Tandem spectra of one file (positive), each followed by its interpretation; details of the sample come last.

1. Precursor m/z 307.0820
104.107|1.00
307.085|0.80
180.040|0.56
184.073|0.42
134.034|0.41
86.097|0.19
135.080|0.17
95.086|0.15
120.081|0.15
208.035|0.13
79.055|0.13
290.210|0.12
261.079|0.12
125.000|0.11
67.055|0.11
Precursor loses CH2O2 to 261.079. Low-mass fragments fit 104.107 C5H14NO+, 95.086 C7H11+, 86.097 C5H12N+, 79.055 C6H7+, 67.055 C5H7+. No confident formula. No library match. Retention time: 4.0 min.

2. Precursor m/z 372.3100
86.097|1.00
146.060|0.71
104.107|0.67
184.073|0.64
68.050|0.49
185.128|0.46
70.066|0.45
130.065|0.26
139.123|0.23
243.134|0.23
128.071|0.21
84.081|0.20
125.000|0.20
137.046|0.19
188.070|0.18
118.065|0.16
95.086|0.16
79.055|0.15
Low-mass fragments fit 104.107 C5H14NO+, 86.097 C5H12N+, 84.081 C5H10N+, 70.066 C4H8N+, 68.050 C4H6N+. Candidate ion formulas, none certain: C21H42NO4+ (score 0.43, explains 77%). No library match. Retention time: 4.0 min.

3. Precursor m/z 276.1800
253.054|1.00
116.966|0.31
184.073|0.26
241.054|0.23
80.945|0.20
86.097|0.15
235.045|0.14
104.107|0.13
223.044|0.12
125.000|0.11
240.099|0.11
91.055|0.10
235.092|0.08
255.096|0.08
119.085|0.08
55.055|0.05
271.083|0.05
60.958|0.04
Low-mass fragments fit 104.107 C5H14NO+, 91.055 C7H7+, 86.097 C5H12N+. No confident formula. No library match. Retention time: 4.0 min.

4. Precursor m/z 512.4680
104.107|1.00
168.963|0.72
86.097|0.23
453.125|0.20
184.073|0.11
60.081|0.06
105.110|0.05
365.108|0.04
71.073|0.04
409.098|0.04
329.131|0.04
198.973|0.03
Low-mass fragments fit 104.107 C5H14NO+, 86.097 C5H12N+, 60.081 C3H10N+. No confident formula. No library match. Retention time: 4.0 min.

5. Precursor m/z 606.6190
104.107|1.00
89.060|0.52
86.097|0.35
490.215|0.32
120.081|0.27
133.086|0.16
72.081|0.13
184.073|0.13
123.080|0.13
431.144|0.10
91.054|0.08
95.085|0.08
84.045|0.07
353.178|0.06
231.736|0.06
Low-mass fragments fit 104.107 C5H14NO+, 91.054 C7H7+, 89.060 C4H9O2+, 86.097 C5H12N+, 72.081 C4H10N+. No confident formula. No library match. Retention time: 4.0 min.

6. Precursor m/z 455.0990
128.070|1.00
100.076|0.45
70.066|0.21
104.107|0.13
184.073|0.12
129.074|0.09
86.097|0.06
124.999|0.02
Low-mass fragments fit 104.107 C5H14NO+, 86.097 C5H12N+, 70.066 C4H8N+. No confident formula. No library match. Retention time: 4.0 min.

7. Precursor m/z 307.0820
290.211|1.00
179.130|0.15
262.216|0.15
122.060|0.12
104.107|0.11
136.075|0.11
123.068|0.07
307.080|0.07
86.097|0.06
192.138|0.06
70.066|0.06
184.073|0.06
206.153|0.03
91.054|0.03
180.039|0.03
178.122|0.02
Ion formula probably C15H15O7+. This scan alone may not settle the call. Retention time: 4.0 min.

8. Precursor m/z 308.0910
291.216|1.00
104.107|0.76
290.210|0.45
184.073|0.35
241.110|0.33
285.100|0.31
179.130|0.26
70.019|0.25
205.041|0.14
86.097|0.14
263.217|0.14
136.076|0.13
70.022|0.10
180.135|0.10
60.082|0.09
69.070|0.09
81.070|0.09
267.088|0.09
Low-mass fragments fit 104.107 C5H14NO+, 86.097 C5H12N+, 81.070 C6H9+, 69.070 C5H9+, 60.082 C3H10N+. No confident formula. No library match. Retention time: 4.0 min.

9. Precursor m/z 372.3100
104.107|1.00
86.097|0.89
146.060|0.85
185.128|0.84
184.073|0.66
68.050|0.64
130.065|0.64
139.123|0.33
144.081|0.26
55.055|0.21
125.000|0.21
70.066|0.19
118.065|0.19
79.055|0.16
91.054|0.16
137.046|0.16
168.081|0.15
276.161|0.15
Low-mass fragments fit 104.107 C5H14NO+, 86.097 C5H12N+, 70.066 C4H8N+, 68.050 C4H6N+, 55.055 C4H7+. Candidate ion formulas, none certain: C21H42NO4+ (score 0.51, explains 70%). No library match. Retention time: 4.1 min.

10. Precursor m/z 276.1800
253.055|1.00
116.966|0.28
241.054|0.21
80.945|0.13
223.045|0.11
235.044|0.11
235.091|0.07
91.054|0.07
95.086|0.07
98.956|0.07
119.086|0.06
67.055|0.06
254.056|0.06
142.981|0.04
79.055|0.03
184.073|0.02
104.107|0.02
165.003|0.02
Ion formula probably C13H26NO5+. The call may need more than this one scan. Some main peaks are unassigned, so the spectrum may be mixed. Retention time: 4.1 min.

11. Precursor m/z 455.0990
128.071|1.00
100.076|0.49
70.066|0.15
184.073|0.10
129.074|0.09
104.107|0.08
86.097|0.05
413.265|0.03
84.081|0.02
Low-mass fragments fit 104.107 C5H14NO+, 86.097 C5H12N+, 70.066 C4H8N+. No confident formula. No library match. Retention time: 4.1 min.

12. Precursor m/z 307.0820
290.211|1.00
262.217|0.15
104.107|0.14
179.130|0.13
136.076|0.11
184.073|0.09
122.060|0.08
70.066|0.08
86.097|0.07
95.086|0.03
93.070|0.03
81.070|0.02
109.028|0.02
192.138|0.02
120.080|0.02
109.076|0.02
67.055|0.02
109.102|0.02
Ion formula probably C15H15O7+. This scan alone may not settle the call. Retention time: 4.1 min.

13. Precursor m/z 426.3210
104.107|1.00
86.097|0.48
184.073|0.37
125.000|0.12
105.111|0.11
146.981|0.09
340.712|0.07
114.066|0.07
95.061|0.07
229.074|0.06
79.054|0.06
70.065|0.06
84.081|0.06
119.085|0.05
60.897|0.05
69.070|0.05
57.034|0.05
Low-mass fragments fit 104.107 C5H14NO+, 95.061 C5H7N2+, 86.097 C5H12N+, 79.054 C6H7+, 70.065 C4H8N+. No confident formula. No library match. Retention time: 4.1 min.

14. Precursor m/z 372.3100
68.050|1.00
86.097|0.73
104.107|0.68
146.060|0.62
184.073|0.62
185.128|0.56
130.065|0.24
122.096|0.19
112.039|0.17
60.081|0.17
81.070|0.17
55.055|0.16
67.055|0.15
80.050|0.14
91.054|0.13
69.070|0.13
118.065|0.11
Low-mass fragments fit 130.065 C9H8N+, 104.107 C5H14NO+, 86.097 C5H12N+, 68.050 C4H6N+, 60.081 C3H10N+. Candidate ion formulas, none certain: C21H42NO4+ (score 0.80, explains 92%). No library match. Retention time: 4.1 min.

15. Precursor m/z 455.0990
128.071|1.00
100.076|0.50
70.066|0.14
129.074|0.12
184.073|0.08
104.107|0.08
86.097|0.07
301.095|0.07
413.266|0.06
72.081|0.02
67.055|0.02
Low-mass fragments fit 104.107 C5H14NO+, 86.097 C5H12N+, 70.066 C4H8N+. No confident formula. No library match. Retention time: 4.1 min.

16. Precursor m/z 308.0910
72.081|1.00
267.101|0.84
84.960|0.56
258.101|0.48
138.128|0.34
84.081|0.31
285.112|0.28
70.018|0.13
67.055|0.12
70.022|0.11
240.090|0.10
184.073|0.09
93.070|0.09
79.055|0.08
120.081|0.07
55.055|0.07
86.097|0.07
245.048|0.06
Low-mass fragments fit 93.070 C7H9+, 84.081 C5H10N+, 79.055 C6H7+, 72.081 C4H10N+, 67.055 C5H7+. No confident formula. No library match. Retention time: 4.1 min.

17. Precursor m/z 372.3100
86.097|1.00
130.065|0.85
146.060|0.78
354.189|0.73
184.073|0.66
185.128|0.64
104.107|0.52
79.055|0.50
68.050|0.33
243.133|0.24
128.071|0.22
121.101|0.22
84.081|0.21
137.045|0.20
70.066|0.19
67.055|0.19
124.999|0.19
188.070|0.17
Low-mass fragments fit 104.107 C5H14NO+, 86.097 C5H12N+, 84.081 C5H10N+, 79.055 C6H7+, 68.050 C4H6N+. Candidate ion formulas, none certain: C21H42NO4+ (score 0.42, explains 72%). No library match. Retention time: 4.1 min.

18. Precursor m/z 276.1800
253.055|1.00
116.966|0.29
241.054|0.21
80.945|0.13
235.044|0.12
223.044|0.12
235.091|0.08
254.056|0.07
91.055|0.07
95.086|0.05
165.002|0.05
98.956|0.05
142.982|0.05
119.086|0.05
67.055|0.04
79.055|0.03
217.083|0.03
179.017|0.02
Low-mass fragments fit 95.086 C7H11+, 91.055 C7H7+. No confident formula. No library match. Retention time: 4.1 min.

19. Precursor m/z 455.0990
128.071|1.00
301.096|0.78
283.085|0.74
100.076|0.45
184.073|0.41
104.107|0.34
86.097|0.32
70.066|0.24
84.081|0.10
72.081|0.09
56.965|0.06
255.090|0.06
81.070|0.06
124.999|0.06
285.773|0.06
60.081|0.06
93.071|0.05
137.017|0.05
Low-mass fragments fit 104.107 C5H14NO+, 86.097 C5H12N+, 84.081 C5H10N+, 72.081 C4H10N+, 70.066 C4H8N+. No confident formula. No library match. Retention time: 4.1 min.

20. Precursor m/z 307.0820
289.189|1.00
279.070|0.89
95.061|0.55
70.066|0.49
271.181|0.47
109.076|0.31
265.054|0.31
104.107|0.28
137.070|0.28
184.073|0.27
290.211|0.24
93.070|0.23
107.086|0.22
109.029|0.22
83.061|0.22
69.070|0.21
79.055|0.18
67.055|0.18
Low-mass fragments fit 109.076 C6H9N2+, 104.107 C5H14NO+, 95.061 C5H7N2+, 93.070 C7H9+, 70.066 C4H8N+. No confident formula. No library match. Retention time: 4.1 min.

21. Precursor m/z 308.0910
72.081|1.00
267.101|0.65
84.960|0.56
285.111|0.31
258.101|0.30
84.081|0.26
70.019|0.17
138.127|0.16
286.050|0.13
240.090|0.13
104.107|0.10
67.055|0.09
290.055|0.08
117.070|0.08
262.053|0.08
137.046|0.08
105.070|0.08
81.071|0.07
Low-mass fragments fit 117.070 C9H9+, 104.107 C5H14NO+, 84.081 C5H10N+, 72.081 C4H10N+, 67.055 C5H7+. No confident formula. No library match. Retention time: 4.1 min.

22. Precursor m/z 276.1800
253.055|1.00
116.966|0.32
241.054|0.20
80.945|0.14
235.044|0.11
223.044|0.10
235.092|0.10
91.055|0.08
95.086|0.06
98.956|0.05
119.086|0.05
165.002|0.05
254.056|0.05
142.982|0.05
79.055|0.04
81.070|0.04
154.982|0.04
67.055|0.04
Low-mass fragments fit 95.086 C7H11+, 91.055 C7H7+. No confident formula. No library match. Retention time: 4.1 min.

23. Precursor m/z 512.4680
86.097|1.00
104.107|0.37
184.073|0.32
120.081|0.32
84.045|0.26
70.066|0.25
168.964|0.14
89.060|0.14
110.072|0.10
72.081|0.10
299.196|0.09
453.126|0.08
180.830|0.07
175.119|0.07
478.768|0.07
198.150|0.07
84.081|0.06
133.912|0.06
Low-mass fragments fit 104.107 C5H14NO+, 89.060 C4H9O2+, 86.097 C5H12N+, 84.045 C4H6NO+, 70.066 C4H8N+. No confident formula. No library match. Retention time: 4.1 min.

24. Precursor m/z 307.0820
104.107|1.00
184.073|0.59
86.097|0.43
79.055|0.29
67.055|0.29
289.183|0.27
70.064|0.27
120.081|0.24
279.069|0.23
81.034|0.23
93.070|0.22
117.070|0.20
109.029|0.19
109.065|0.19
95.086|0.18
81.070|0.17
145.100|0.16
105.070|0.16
Low-mass fragments fit 104.107 C5H14NO+, 86.097 C5H12N+, 79.055 C6H7+, 70.064 C4H8N+, 67.055 C5H7+. No confident formula. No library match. Retention time: 4.1 min.

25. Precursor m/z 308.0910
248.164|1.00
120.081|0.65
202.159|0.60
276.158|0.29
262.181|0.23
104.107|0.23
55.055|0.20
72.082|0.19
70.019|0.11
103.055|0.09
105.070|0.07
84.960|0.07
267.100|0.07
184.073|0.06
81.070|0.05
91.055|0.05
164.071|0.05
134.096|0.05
Low-mass fragments fit 105.070 C8H9+, 104.107 C5H14NO+, 103.055 C8H7+, 72.082 C4H10N+, 55.055 C4H7+. No confident formula. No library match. Retention time: 4.1 min.

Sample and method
Species: Papio
MS platform: Q Exactive
Preparation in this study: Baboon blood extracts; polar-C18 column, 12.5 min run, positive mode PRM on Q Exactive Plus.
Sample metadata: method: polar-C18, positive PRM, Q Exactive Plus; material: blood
Title: Massive UTEP BB Pos PRM 04192019
